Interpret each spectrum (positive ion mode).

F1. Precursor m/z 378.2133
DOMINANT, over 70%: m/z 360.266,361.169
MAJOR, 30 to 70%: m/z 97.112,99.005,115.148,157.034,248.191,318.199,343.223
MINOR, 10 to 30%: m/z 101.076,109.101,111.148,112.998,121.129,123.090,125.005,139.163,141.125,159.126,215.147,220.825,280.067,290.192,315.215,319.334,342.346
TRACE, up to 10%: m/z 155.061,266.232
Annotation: By mass alone: 115.148 C8H19+, 109.101 C8H13+. Formula: undetermined. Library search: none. Retention 682 s.

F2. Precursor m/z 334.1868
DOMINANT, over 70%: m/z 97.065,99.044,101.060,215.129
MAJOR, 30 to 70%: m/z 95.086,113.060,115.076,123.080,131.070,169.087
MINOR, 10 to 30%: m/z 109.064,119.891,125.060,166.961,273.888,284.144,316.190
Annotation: Likely formula C15H24O7 ([M+NH4]+, ion C15H28NO7+). A better scan would help confirm this. Confidence 0.72. Retention 699 s.
Fragment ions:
- 215.129 C11H19O4+ loss of C4H9NO3
- 131.070 C6H11O3+
- 125.060 C7H9O2+
- 123.080 C8H11O+
- 115.076 C6H11O2+
- 113.060 C6H9O2+
- 109.064 C7H9O+
- 101.060 C5H9O2+
- 99.044 C5H7O2+
- 97.065 C6H9O+
- 95.086 C7H11+

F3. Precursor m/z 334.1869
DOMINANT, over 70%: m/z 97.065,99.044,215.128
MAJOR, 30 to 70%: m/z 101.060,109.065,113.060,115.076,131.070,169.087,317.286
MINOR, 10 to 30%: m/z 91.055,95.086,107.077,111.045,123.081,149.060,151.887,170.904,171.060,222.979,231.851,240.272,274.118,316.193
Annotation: Tentative composition C15H28NO7+. This spectrum alone may not be enough to confirm it. Confidence 0.81. Retention 675 s.
Fragment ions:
- 215.128 C11H19O4+ loss of C4H9NO3
- 169.087 C9H13O3+ loss of C6H15NO4
- 149.060 C9H9O2+ loss of C6H19NO5
- 131.070 C6H11O3+
- 123.081 C8H11O+
- 115.076 C6H11O2+
- 113.060 C6H9O2+
- 111.045 C6H7O2+
- 109.065 C7H9O+
- 101.060 C5H9O2+
- 99.044 C5H7O2+
- 97.065 C6H9O+
- 95.086 C7H11+
- 91.055 C7H7+

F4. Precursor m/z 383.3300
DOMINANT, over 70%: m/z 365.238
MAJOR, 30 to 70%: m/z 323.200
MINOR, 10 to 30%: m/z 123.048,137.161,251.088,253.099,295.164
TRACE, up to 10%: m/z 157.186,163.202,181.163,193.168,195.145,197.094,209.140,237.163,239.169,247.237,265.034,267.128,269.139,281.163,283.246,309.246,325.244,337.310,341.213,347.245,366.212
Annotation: Tentative composition C27H43O+. A better scan would help confirm this. Retention 691 s.

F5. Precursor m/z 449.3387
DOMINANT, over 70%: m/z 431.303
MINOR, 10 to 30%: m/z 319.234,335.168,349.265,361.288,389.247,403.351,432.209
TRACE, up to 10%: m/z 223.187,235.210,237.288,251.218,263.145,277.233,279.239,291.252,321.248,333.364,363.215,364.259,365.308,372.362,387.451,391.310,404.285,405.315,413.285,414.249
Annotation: Tentative composition C26H45N2O4+. A better scan would help confirm this. Confidence 0.80. Retention 687 s.
Fragment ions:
- 431.303 C26H41NO4+•
- 349.265 C24H33N2+ loss of C2H12O4

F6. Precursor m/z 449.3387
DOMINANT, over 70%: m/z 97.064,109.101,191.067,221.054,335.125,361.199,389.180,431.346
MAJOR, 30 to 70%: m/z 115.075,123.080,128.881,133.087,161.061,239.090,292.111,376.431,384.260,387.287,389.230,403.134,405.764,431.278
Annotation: Tentative composition C26H45N2O4+. A better scan would help confirm this. Retention 687 s.

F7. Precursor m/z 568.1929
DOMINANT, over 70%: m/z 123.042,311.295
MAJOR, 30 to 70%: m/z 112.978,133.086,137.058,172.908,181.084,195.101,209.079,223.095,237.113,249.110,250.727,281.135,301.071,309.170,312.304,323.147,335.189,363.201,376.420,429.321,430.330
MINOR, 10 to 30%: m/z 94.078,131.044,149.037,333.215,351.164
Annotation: Reads as siloxane background ion. A better scan would help confirm this. Confidence 0.93. Retention 668 s.

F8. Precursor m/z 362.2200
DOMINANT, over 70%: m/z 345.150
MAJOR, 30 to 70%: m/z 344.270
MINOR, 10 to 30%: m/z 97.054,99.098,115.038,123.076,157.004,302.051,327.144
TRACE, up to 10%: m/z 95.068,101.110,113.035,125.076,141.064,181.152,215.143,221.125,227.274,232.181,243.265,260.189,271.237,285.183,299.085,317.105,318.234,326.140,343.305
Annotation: Composition C17H32NO7+; not identified further. A better scan would help confirm this. Some main peaks are unassigned, so the spectrum may be mixed. Retention 684 s.

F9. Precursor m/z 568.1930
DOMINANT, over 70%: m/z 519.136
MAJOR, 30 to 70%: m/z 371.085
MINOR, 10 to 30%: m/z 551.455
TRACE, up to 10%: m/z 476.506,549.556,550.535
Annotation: Reads as siloxane background ion. A better scan would help confirm this. Confidence 0.91. Retention 674 s.

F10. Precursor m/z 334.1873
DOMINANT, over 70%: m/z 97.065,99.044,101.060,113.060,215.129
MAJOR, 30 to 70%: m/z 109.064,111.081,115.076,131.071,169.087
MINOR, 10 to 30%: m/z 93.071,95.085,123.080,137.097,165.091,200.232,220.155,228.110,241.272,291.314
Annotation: Likely formula C15H24O7 ([M+NH4]+, ion C15H28NO7+). A better scan would help confirm this. Confidence 0.74. Retention 687 s.
Fragment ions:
- 220.155 C10H22NO4+ loss of C5H6O3
- 215.129 C11H19O4+ loss of C4H9NO3
- 169.087 C9H13O3+ loss of C6H15NO4
- 165.091 C10H13O2+ loss of C5H15NO5
- 137.097 C9H13O+ loss of C6H15NO6
- 131.071 C6H11O3+
- 123.080 C8H11O+
- 115.076 C6H11O2+
- 113.060 C6H9O2+
- 111.081 C7H11O+
- 109.064 C7H9O+
- 101.060 C5H9O2+
- 99.044 C5H7O2+
- 97.065 C6H9O+
- 95.085 C7H11+

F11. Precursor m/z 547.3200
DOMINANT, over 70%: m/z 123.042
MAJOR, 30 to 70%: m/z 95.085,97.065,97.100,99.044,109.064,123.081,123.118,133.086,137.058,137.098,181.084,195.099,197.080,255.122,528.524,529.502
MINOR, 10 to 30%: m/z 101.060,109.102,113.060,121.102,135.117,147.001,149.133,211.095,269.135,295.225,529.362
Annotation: By mass alone: 149.133 C11H17+, 135.117 C10H15+, 133.086 C6H13O3+, 123.118 C9H15+, 121.102 C9H13+, 109.102 C8H13+, 97.100 C7H13+, 95.085 C7H11+. Commonly read as 133.086 (polyethylene glycol unit), though other structures fit. Formula: undetermined. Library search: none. Retention 683 s.

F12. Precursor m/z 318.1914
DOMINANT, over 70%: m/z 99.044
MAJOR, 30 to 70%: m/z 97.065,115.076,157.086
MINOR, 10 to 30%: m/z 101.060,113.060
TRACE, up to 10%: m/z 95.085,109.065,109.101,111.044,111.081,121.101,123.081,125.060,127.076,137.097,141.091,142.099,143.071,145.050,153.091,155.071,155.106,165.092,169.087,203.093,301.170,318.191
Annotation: Likely formula C15H24O6 ([M+NH4]+, ion C15H28NO6+). Confidence 0.88. Retention 702 s.
Structure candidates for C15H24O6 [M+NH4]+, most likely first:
- CC=COC1C(C2COC(C)(C)O2)OC2OC(C)(C)OC21 (0.11)
- other (0.89)
Fragment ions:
- 318.191 C15H28NO6+ (precursor)
- 169.087 C9H13O3+ loss of C6H15NO3
- 157.086 C8H13O3+ loss of C7H15NO3
- 145.050 C6H9O4+ loss of C9H19NO2
- 141.091 C8H13O2+ loss of C7H15NO4
- 125.060 C7H9O2+ loss of C8H19NO4
- 123.081 C8H11O+ loss of C7H17NO5
- 115.076 C6H11O2+
- 113.060 C6H9O2+
- 111.081 C7H11O+
- 111.044 C6H7O2+
- 109.065 C7H9O+
- 101.060 C5H9O2+
- 99.044 C5H7O2+
- 97.065 C6H9O+
- 95.085 C7H11+

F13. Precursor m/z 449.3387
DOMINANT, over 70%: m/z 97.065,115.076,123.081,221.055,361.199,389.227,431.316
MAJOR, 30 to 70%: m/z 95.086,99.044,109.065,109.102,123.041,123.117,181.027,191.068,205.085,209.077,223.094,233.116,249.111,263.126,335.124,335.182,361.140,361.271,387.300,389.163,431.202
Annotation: Tentative composition C26H45N2O4+. A better scan would help confirm this. Retention 680 s.

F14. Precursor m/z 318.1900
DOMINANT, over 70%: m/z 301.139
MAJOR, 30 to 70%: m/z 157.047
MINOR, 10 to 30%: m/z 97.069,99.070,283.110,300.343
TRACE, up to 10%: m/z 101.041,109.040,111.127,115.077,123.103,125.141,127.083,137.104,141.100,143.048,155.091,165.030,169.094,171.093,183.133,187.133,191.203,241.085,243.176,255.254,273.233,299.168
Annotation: Composition C15H28NO6+; not identified further. A better scan would help confirm this. Some main peaks are unassigned, so the spectrum may be mixed. Retention 679 s.

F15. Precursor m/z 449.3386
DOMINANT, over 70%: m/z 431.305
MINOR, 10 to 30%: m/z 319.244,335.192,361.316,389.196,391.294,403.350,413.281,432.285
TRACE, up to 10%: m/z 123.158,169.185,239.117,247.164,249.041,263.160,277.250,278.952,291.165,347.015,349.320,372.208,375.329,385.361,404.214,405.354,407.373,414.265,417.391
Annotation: Tentative composition C26H45N2O4+. Retention 699 s.

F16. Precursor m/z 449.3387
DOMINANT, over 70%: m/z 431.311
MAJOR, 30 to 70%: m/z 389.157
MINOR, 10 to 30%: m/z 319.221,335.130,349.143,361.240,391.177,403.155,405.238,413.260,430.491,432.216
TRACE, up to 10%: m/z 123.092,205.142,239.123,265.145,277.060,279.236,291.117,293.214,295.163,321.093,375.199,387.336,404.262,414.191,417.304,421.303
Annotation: Tentative composition C26H45N2O4+. A better scan would help confirm this. Some main peaks are unassigned, so the spectrum may be mixed. Retention 680 s.

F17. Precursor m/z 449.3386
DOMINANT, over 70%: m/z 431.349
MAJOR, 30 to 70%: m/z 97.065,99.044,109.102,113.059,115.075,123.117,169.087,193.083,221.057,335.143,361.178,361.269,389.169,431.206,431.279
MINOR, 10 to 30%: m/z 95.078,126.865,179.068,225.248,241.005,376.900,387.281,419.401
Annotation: Tentative composition C26H45N2O4+. A better scan would help confirm this. Retention 699 s.

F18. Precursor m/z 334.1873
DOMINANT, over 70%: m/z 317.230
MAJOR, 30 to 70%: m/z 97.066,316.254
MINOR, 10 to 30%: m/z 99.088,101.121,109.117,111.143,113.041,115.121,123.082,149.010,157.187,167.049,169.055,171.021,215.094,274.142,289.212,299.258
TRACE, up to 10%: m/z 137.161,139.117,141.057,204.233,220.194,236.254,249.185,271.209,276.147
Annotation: Tentative composition C15H28NO7+. A better scan would help confirm this. Some main peaks are unassigned, so the spectrum may be mixed. Retention 687 s.

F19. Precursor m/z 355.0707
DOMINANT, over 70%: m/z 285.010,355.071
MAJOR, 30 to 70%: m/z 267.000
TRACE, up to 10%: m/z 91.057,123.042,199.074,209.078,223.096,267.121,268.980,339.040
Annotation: Reads as siloxane background ion. Confidence 0.95. Retention 674 s.

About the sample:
Sample origin: Homo sapiens
Instrument: LTQ Velos ETD
Method: LC-MS/MS lipidomics, positive mode
Material: blood plasma
Title: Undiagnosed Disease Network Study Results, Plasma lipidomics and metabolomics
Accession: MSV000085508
